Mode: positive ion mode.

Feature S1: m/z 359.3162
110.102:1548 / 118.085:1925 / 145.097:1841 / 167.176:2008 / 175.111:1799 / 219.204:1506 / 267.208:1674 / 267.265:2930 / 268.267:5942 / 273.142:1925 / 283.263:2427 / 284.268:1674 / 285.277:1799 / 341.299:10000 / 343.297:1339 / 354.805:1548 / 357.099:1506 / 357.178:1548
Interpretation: Best ion formula, uncertain: C21H43O4+. Some main peaks are unassigned, so the spectrum may be mixed. RT 483 s.

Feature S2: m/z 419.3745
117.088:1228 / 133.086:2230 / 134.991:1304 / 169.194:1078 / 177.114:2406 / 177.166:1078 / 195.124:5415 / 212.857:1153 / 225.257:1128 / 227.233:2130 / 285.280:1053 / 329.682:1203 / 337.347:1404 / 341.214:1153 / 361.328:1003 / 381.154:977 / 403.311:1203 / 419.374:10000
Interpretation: Ion C24H51O5+, likely [M+H]+ of C24H50O5; structure open. RT 494 s.

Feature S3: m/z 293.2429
97.074:630 / 108.973:482 / 118.158:367 / 123.870:459 / 138.180:424 / 139.987:459 / 147.111:516 / 160.133:10000 (C8H18NO2+) / 161.135:860 / 162.145:562 / 172.205:551 (C11H26N+) / 183.106:493 / 246.254:356 / 249.801:551 / 268.228:401 / 273.215:642 / 291.271:688 / 293.243:7119 (C14H33N2O4+ (precursor))
Interpretation: [M+H]+ of C14H32N2O4; best candidate, uncertain: Edetol, CC(O)CN(CCN(CC(C)O)CC(C)O)CC(C)O. RT 505 s.
Candidates for C14H32N2O4 [M+H]+, with the chance of each: Edetol, CC(O)CN(CCN(CC(C)O)CC(C)O)CC(C)O 56%; OCCCN(CCCO)CCN(CCCO)CCCO 14%; none of these 30%

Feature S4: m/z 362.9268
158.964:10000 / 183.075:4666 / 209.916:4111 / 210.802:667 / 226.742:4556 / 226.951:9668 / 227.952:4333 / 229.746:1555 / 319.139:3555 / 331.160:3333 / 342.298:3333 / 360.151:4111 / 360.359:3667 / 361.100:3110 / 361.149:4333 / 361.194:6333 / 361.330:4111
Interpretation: Likely inorganic or metal-containing ion. A better scan would help confirm this. RT 608 s.

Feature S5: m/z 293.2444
97.107:1203 / 142.121:849 (C8H16NO+) / 158.963:2996 / 160.133:10000 (C8H18NO2+) / 161.133:849 / 170.868:543 / 226.947:1085 / 279.055:354 / 293.243:4600 (C14H33N2O4+ (precursor))
Interpretation: [M+H]+ of C14H32N2O4; best candidate, uncertain: Edetol, CC(O)CN(CCN(CC(C)O)CC(C)O)CC(C)O. RT 600 s.
Candidates for C14H32N2O4 [M+H]+, with the chance of each: Edetol, CC(O)CN(CCN(CC(C)O)CC(C)O)CC(C)O 52%; OCCCN(CCCO)CCN(CCCO)CCCO 7%; none of these 41%

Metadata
Species: Homo sapiens
Instrument: maXis
Extract: ethanol-water (1:1)
Clinical group: healthy
Material: skin swab
Method: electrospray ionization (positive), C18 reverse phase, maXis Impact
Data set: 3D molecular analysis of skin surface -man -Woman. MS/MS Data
